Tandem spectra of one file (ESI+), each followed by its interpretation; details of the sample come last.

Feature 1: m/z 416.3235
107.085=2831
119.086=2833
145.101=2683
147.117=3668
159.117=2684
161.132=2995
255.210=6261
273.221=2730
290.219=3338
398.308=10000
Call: By mass alone: 161.132 C12H17+, 159.117 C12H15+, 147.117 C11H15+, 145.101 C11H13+, 119.086 C9H11+, 107.085 C8H11+. Formula: undetermined. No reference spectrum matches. Observed at 5.5 min.

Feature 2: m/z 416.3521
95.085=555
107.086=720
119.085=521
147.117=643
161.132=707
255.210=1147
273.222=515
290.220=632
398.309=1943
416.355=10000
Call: By mass alone: 161.132 C12H17+, 147.117 C11H15+, 119.085 C9H11+, 107.086 C8H11+, 95.085 C7H11+. Formula: undetermined. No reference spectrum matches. Observed at 5.5 min.

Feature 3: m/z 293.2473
67.055=6450 = C5H7+
81.070=9609 = C6H9+
93.070=2615 = C7H9+
95.085=10000 = C7H11+ loss of C12H22O2
109.101=4717 = C8H13+ loss of C11H20O2
121.101=2566
123.117=2429 = C9H15+ loss of C10H18O2
135.117=2089
151.112=2170 = C10H15O+ loss of C9H18O
293.247=3164 = C19H33O2+ precursor
Call: Tentatively the lipid FA 18:3 methyl ester (C19H32O2, [M+H]+). Observed at 5.5 min.

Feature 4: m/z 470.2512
57.070=1469 = C4H9+
60.045=884 = C2H6NO+
71.086=1467 = C5H11+
88.039=5820 = C3H6NO2+
95.085=1252 = C7H11+
98.984=824 = H4O4P+
106.050=2849 = C3H8NO3+
155.010=3330 = C3H8O5P+
285.242=10000 = C17H33O3+ loss of C3H8NO6P
365.209=1144 = C17H34O6P+ loss of C3H7NO3
Call: Tentatively the lipid LPS 14:0 (C20H40NO9P, [M+H]+). Observed at 5.5 min.

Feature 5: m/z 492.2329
57.070=963 = C4H9+
104.107=933 = C5H14NO+
120.966=3140
184.073=1381
195.003=1816 = C3H9NaO6P+
207.998=4126 = C3H8NNaO6P+
285.242=7388 = C17H33O3+
387.190=4126 = C17H33NaO6P+ loss of C3H7NO3
405.201=10000 = C17H35NaO7P+ loss of C3H5NO2
492.233=3171 = C20H40NNaO9P+ precursor
Call: Tentatively the lipid LPS 14:0 (C20H40NO9P, [M+Na]+). Observed at 5.5 min.

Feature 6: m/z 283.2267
55.018=1010 = C3H3O+
69.070=1836 = C5H9+
73.029=1387 = C3H5O2+
81.070=1155 = C6H9+
83.085=1552 = C6H11+
95.086=1377 = C7H11+ loss of C10H20O3
109.101=1036 = C8H13+ loss of C9H18O3
121.101=902
135.117=845
283.226=10000 = C17H31O3+ precursor
Call: Tentatively the lipid MG 14:1 (C17H32O4, [M+H-H2O]+). Observed at 5.5 min.

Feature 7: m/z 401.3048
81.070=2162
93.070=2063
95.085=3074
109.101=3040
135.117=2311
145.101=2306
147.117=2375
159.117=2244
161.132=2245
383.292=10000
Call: By mass alone: 161.132 C12H17+, 159.117 C12H15+, 147.117 C11H15+, 145.101 C11H13+, 109.101 C8H13+, 95.085 C7H11+, 93.070 C7H9+, 81.070 C6H9+. Formula: undetermined. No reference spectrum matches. Observed at 5.6 min.

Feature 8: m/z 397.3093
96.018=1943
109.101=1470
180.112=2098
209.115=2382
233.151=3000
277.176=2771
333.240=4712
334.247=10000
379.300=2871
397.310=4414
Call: Ion formula C27H41O2+; adduct and structure open. This scan alone may not settle the call. Much of the strong signal is not assigned to this ion. Observed at 5.6 min.

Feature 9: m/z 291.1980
57.070=4501 = C4H9+
81.070=7535 = C6H9+
93.070=8335 = C7H9+ loss of C11H18O3
95.085=6944 = C7H11+ loss of C11H16O3
107.085=6402 = C8H11+ loss of C10H16O3
121.101=9141
135.117=7395
149.132=5287 = C11H17+ loss of C7H10O3
259.172=9211
291.195=10000 = C18H27O3+ precursor
Call: Tentative composition C18H27O3+. Observed at 5.7 min.

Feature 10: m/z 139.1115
55.055=2820 = C4H7+ loss of C5H8O
56.965=4138
67.054=1059 = C5H7+ loss of C4H8O
69.070=1687 = C5H9+ loss of C4H6O
79.054=2832 = C6H7+ loss of C3H8O
83.049=10000 = C5H7O+ loss of C4H8
93.070=3860 = C7H9+ loss of C2H6O
95.085=1459 = C7H11+ loss of C2H4O
97.065=1523 = C6H9O+ loss of C3H6
139.112=4998 = C9H15O+ precursor
Call: Likely formula C9H14O ([M+H]+, ion C9H15O+). Observed at 5.7 min.
Ranked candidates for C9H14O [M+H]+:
2,4-Nonadienal, CCCCC=CC=CC=O, p=0.29
7-methylocta-2,4-dienal, CC(C)CC=CC=CC=O, p=0.03
not listed, p=0.68

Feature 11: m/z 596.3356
76.039=917 = C2H6NO2+
81.070=1827 = C6H9+
95.085=928 = C7H11+
121.101=723
130.050=3066 = C5H8NO3+
131.045=701 = C4H7N2O3+
149.038=823
177.033=10000
288.064=1079
306.075=1165 = C10H16N3O6S+
Call: Tentative composition C30H50N3O7S+. Observed at 5.7 min.

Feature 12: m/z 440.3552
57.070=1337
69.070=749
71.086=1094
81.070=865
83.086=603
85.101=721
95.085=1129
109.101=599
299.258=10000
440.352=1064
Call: By mass alone: 109.101 C8H13+, 95.085 C7H11+, 85.101 C6H13+, 83.086 C6H11+, 81.070 C6H9+, 71.086 C5H11+, 69.070 C5H9+, 57.070 C4H9+. Formula: undetermined. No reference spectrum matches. Observed at 5.7 min.

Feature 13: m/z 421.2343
57.034=2874 = C3H5O+
57.070=3789 = C4H9+
81.070=2852 = C6H9+
95.085=5215 = C7H11+
98.984=4675
109.101=3169 = C8H13+
137.000=9409
155.010=10000
285.242=7954
421.234=5278 = C25H34NaO4+ precursor
Call: Tentative composition C25H34NaO4+. Another ion of the same compound would help confirm this. Observed at 5.7 min.

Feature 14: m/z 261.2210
67.055=1224 = C5H7+ loss of C13H22O
81.070=2979 = C6H9+ loss of C12H20O
95.085=2893 = C7H11+ loss of C11H18O
109.101=1242 = C8H13+ loss of C10H16O
121.101=1844
135.117=1281
147.117=1462 = C11H15+ loss of C7H14O
161.132=1189 = C12H17+ loss of C6H12O
243.211=2068 = C18H27+ loss of H2O
261.221=10000 = C18H29O+ precursor
Call: Tentatively the lipid FA 18:3 (C18H30O2, [M+H-H2O]+). Observed at 5.7 min.

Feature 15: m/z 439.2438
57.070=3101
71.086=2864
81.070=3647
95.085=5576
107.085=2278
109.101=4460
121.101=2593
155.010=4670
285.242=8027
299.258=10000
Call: By mass alone: 109.101 C8H13+, 107.085 C8H11+, 95.085 C7H11+, 81.070 C6H9+, 71.086 C5H11+. Candidate ion formulas, none certain: C20H40O8P+ (score 0.41, explains 91%). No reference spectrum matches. Observed at 5.7 min.

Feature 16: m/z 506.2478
57.070=1111 = C4H9+
95.085=879 = C7H11+
120.966=3245
176.993=971 = C3H7NaO5P+
195.003=1859 = C3H9NaO6P+
207.998=5312 = C3H8NNaO6P+
299.258=9272 = C18H35O3+
401.206=3982 = C18H35NaO6P+ loss of C3H7NO3
419.216=10000 = C18H37NaO7P+ loss of C3H5NO2
506.248=3337 = C21H42NNaO9P+ precursor
Call: Tentatively the lipid LPS 15:0 (C21H42NO9P, [M+Na]+). Observed at 5.7 min.

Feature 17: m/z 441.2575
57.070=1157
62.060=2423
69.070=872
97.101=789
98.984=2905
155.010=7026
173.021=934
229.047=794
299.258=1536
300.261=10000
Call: By mass alone: 97.101 C7H13+, 69.070 C5H9+, 62.060 C2H8NO+, 57.070 C4H9+. Formula: undetermined. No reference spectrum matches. Observed at 5.8 min.

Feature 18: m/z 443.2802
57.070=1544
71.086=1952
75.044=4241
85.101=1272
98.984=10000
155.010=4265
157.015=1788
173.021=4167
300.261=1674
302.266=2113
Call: By mass alone: 85.101 C6H13+, 75.044 C3H7O2+, 71.086 C5H11+. Formula: undetermined. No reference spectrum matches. Observed at 5.8 min.

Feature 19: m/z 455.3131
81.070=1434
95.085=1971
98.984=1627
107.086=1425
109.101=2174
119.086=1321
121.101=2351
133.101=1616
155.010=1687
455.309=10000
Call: By mass alone: 119.086 C9H11+, 109.101 C8H13+, 107.086 C8H11+, 95.085 C7H11+, 81.070 C6H9+. Candidate ion formulas, none certain: C22H48O7P+ (score 0.21, explains 96%). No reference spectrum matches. Observed at 5.8 min.

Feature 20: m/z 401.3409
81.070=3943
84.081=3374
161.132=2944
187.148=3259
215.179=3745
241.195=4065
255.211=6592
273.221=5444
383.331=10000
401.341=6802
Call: Precursor loses H2O to 383.331. By mass alone: 161.132 C12H17+, 84.081 C5H10N+, 81.070 C6H9+. Commonly read as 84.081 (lysine or pipecolate immonium), though other structures fit. Formula: undetermined. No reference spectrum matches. Observed at 5.8 min.

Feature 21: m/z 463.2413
176.992=6968 = C3H7NaO5P+
195.003=2915 = C3H9NaO6P+
251.029=5288 = C6H13NaO7P+
300.261=435
309.239=301 = C17H34NaO3+ loss of C3H7O5P
371.195=1954 = C17H33NaO5P+ loss of C3H8O3
389.205=386
402.209=254
420.220=1176
463.242=10000 = C20H41NaO8P+ precursor
Call: Tentatively the lipid LPG O-14:1 (C20H41O8P, [M+Na]+). Observed at 5.9 min.

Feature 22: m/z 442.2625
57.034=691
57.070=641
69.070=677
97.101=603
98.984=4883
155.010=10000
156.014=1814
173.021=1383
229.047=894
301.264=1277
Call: By mass alone: 97.101 C7H13+, 69.070 C5H9+, 57.070 C4H9+, 57.034 C3H5O+. Formula: undetermined. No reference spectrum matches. Observed at 5.9 min.

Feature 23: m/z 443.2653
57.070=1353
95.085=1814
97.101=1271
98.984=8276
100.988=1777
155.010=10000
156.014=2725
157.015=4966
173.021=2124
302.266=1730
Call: By mass alone: 97.101 C7H13+, 95.085 C7H11+, 57.070 C4H9+. Formula: undetermined. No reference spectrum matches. Observed at 5.9 min.

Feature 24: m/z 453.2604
57.070=1516 = C4H9+
69.070=1279 = C5H9+
71.086=1058 = C5H11+
81.070=1631 = C6H9+
95.086=2128 = C7H11+
98.984=1780 = H4O4P+
109.101=1470 = C8H13+
155.010=5625 = C3H8O5P+
299.258=10000 = C18H35O3+ loss of C3H7O5P
435.250=988 = C21H40O7P+ loss of H2O
Call: Tentative composition C21H42O8P+. Class: Glycerophospholipids. Observed at 5.9 min.

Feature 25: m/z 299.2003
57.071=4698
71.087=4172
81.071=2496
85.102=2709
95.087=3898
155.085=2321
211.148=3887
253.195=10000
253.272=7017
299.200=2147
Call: Ion formula C20H27O2+; adduct and structure open. Observed at 5.9 min.

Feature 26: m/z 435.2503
57.034=1957 = C3H5O+
57.070=2002 = C4H9+
81.070=1927 = C6H9+
95.085=2876 = C7H11+
98.984=3472 = H4O4P+
109.101=1742 = C8H13+
137.000=7729 = C3H6O4P+
155.010=10000 = C3H8O5P+
299.258=5532 = C18H35O3+ loss of C3H5O4P
435.251=4607 = C21H40O7P+ precursor
Call: Tentatively the lipid LPG 15:0 (C21H43O9P, [M+H-2H2O]+). Observed at 5.9 min.

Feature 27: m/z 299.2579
57.070=1881 = C4H9+
67.055=954 = C5H7+
69.070=1155 = C5H9+
71.086=1453 = C5H11+
81.070=1608 = C6H9+
83.086=1014 = C6H11+
85.101=946 = C6H13+
95.085=2350 = C7H11+
109.101=1187 = C8H13+ loss of C10H22O3
253.272=10000
Call: Ion formula C18H35O3+; adduct and structure open. Observed at 6.0 min.

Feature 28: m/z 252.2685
67.055=4802 = C5H7+ loss of C12H27N
69.070=4873 = C5H9+ loss of C12H25N
81.070=9828 = C6H9+ loss of C11H25N
82.073=3969
83.086=4208 = C6H11+ loss of C11H23N
95.086=10000 = C7H11+ loss of C10H23N
96.089=5280
97.101=3239 = C7H13+ loss of C10H21N
109.101=4040 = C8H13+ loss of C9H21N
252.268=8499 = C17H34N+ precursor
Call: Tentative composition C17H34N+. Observed at 6.0 min.

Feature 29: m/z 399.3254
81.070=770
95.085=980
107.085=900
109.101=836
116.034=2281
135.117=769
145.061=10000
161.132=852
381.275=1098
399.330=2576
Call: Ion formula C27H43O2+; adduct and structure open. Much of the strong signal is not assigned to this ion. Observed at 6.0 min.

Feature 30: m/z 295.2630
67.055=5186 = C5H7+
69.070=7715 = C5H9+
81.070=9722 = C6H9+
83.086=6084 = C6H11+
95.085=10000 = C7H11+
97.101=6172 = C7H13+ loss of C12H22O2
109.101=7222 = C8H13+ loss of C11H22O2
121.101=5415
245.226=7769 = C18H29+ loss of CH6O2
263.237=5078 = C18H31O+ loss of CH4O
Call: Tentatively the lipid FA 18:1;O methyl ester (C19H36O3, [M+H-H2O]+). Observed at 6.0 min.

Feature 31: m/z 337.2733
55.055=2678 = C4H7+
57.034=2059 = C3H5O+
67.055=5728 = C5H7+
69.070=4519 = C5H9+
81.070=7363 = C6H9+
83.086=2986 = C6H11+
93.070=2306 = C7H9+
95.085=6230 = C7H11+
109.101=2991 = C8H13+
337.272=10000 = C21H37O3+ precursor
Call: Likely the lipid MG 18:2 (C21H38O4, [M+H-H2O]+). Observed at 6.0 min.

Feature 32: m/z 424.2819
81.070=807 = C6H9+
84.081=1274 = C5H10N+
95.086=1039 = C7H11+
124.039=594 = C6H6NO2+
159.117=780 = C12H15+
252.268=10000 = C17H34N+ loss of C3H9O6P
270.279=4915 = C17H36NO+ loss of C3H7O5P
350.247=611
406.271=1876 = C20H41NO5P+ loss of H2O
424.281=2510 = C20H43NO6P+ precursor
Call: Tentatively the lipid LPE O-15:1 (C20H42NO6P, [M+H]+). Observed at 6.0 min.

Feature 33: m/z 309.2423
69.070=7715 = C5H9+
81.070=9375 = C6H9+
93.070=5132 = C7H9+
95.085=6748 = C7H11+
107.085=5386 = C8H11+
121.101=5483
125.096=5767 = C8H13O+ loss of C11H20O2
135.117=6025
147.117=4021 = C11H15+ loss of C8H18O3
277.216=10000 = C18H29O2+ loss of CH4O
Call: Tentatively the lipid FA 18:3;O methyl ester (C19H32O3, [M+H]+). Observed at 6.0 min.

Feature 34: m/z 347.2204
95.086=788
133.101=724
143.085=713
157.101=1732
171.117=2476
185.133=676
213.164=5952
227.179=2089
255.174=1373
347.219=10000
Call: By mass alone: 171.117 C13H15+, 157.101 C12H13+, 143.085 C11H11+, 95.086 C7H11+. Candidate ion formulas, none certain: C21H31O4+ (score 0.50, explains 100%). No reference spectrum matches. Observed at 6.0 min.

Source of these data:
Source given for the study: environmental samples
Acquired on: Q Exactive
Study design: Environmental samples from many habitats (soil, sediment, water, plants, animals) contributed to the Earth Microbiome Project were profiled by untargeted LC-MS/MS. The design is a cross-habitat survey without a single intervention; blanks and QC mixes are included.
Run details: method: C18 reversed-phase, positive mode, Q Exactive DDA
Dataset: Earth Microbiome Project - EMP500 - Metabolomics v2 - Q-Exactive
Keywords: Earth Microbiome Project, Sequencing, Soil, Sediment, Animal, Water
